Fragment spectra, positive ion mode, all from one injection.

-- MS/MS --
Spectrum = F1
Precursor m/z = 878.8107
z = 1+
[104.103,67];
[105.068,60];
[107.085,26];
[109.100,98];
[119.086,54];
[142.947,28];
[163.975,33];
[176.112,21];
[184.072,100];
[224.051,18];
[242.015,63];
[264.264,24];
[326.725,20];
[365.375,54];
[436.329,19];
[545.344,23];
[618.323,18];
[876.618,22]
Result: Small ions: 109.100 C8H13+, 107.085 C8H11+. No formula scored well. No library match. RT 839 s. Collision energy 68.

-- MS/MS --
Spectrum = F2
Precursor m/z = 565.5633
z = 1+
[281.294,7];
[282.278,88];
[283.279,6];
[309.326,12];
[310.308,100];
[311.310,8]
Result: Likely N-[2-(hexadecanoylamino)ethyl]octadecanamide, CCCCCCCCCCCCCCCCCC(=O)NCCNC(=O)CCCCCCCCCCCCCCC or a close isomer (C36H72N2O2, [M+H]+). Confidence 0.73. RT 845 s. Collision energy 43.
Fragment ions: m/z 281.294 C18H37N2+; m/z 282.278 C18H36NO+; m/z 309.326 C20H41N2+; m/z 310.308 C20H40NO+
Candidates for C36H72N2O2 [M+H]+, with the chance of each: N-[2-(hexadecanoylamino)ethyl]octadecanamide, CCCCCCCCCCCCCCCCCC(=O)NCCNC(=O)CCCCCCCCCCCCCCC, p=0.73; none of these, p=0.27

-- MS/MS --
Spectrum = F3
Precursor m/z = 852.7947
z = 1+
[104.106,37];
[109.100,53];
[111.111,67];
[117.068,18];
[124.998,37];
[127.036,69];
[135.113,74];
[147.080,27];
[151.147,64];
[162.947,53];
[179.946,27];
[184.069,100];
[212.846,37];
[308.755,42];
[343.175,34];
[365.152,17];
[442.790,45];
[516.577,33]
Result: Small ions: 151.147 C11H19+, 109.100 C8H13+, 104.106 C5H14NO+. Often a marker: 104.106 (choline); isomers are possible. No formula scored well. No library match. RT 846 s. Collision energy 66.

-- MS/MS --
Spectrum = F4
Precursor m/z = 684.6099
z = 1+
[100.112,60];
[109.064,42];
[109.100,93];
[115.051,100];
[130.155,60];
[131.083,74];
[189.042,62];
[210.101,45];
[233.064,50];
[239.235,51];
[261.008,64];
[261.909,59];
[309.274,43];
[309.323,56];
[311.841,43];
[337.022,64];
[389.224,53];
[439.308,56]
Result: Best ion formula, uncertain: C41H82NO6+. Much of the strong signal is not assigned to this ion. RT 847 s. Collision energy 52.3.

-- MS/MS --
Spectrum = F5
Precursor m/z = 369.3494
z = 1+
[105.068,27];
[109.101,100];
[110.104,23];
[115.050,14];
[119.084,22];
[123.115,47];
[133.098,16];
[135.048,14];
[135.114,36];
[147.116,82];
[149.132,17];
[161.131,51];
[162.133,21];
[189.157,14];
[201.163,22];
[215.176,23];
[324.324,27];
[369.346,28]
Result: The ion is C27H45+. A better scan would help confirm this. RT 850 s. Collision energy 27.

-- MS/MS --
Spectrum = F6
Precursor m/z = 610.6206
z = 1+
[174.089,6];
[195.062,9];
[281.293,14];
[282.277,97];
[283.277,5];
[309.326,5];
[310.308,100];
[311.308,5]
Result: Best ion formula, uncertain: C38H80N3O2+. This ion alone may not settle the call. Confidence 0.87. RT 853 s. Collision energy 46.
Fragment ions: m/z 281.293 C18H37N2+; m/z 282.277 C18H36NO+; m/z 309.326 C20H41N2+; m/z 310.308 C20H40NO+

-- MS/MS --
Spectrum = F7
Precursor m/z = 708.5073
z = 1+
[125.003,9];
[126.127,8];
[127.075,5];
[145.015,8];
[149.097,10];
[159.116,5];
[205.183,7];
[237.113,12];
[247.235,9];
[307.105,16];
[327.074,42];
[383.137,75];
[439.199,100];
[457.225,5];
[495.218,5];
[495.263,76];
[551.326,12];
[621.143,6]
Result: Small ions: 159.116 C12H15+, 127.075 C7H11O2+, 126.127 C8H16N+. No formula scored well. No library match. RT 854 s. Collision energy 54.

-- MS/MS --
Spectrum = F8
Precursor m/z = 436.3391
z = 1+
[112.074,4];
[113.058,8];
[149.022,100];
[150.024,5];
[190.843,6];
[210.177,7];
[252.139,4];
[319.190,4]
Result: Best ion formula, uncertain: C26H46NO4+. Confidence 0.77. RT 854 s. Collision energy 32.
Fragment ions: m/z 113.058 C6H9O2+; m/z 149.022 C8H5O3+

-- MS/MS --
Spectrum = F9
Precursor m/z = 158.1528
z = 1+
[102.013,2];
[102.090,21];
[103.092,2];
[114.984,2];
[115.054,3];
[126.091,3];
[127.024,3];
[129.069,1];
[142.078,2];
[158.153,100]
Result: Best ion formula, uncertain: C9H20NO+. A better scan would help confirm this. Confidence 0.89. RT 855 s. Collision energy 10.
Fragment ions: m/z 102.090 C5H12NO+; m/z 158.153 precursor

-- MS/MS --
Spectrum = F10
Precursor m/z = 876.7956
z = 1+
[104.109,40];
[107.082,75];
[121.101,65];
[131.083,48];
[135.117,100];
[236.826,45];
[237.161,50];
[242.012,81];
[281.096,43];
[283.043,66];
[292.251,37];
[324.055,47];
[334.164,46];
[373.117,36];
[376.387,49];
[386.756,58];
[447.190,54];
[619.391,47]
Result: Best ion formula, uncertain: C55H106NO6+. A better scan would help confirm this. Much of the strong signal is not assigned to this ion. RT 857 s. Collision energy 68.

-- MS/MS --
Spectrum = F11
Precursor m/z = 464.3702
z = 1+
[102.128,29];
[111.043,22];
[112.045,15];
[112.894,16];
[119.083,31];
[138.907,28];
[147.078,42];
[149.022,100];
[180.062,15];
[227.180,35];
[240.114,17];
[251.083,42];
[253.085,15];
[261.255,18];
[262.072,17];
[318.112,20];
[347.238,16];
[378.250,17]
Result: Best ion formula, uncertain: C28H50NO4+. A better scan would help confirm this. Much of the strong signal is not assigned to this ion. RT 857 s. Collision energy 35.

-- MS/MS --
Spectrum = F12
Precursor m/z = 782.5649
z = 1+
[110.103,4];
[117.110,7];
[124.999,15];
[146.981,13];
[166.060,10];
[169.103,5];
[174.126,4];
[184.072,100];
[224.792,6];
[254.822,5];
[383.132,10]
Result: Likely the lipid PC 36:4 (C44H80NO8P, [M+H]+). Confidence 0.83. RT 858 s. Collision energy 60.
Fragment ions: m/z 124.999 C2H6O4P+; m/z 174.126 C12H16N+; m/z 184.072 C5H15NO4P+

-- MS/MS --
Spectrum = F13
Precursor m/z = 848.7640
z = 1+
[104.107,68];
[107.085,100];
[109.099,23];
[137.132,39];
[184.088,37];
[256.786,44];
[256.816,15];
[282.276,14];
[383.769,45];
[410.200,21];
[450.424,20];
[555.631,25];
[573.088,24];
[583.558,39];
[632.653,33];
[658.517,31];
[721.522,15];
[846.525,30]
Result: Best ion formula, uncertain: C53H102NO6+. RT 858 s. Collision energy 65.

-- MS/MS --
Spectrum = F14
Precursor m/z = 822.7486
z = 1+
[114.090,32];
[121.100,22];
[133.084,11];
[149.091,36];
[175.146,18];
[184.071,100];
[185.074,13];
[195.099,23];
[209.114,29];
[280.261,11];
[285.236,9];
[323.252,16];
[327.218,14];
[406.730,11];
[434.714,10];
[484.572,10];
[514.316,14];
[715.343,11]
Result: Small ions: 149.091 C5H13N2O3+, 121.100 C9H13+. No formula scored well. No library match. RT 859 s. Collision energy 63.

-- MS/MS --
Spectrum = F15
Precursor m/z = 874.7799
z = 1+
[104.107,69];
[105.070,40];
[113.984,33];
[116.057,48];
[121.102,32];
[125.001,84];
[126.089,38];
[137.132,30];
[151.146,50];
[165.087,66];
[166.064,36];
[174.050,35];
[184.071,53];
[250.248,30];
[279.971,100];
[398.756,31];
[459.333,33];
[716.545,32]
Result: Small ions: 137.132 C10H17+, 105.070 C8H9+, 104.107 C5H14NO+. Often a marker: 104.107 (choline); isomers are possible. No formula scored well. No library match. RT 859 s. Collision energy 68.

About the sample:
Organism or sample type: Homo sapiens
Acquired on: Agilent 6550 QTOF
Material: follicular fluid
Method: RPLC positive mode
Clinical group: unexplained infertility
This injection: fertility status: UI; sample source: Follicular fluid
Dataset: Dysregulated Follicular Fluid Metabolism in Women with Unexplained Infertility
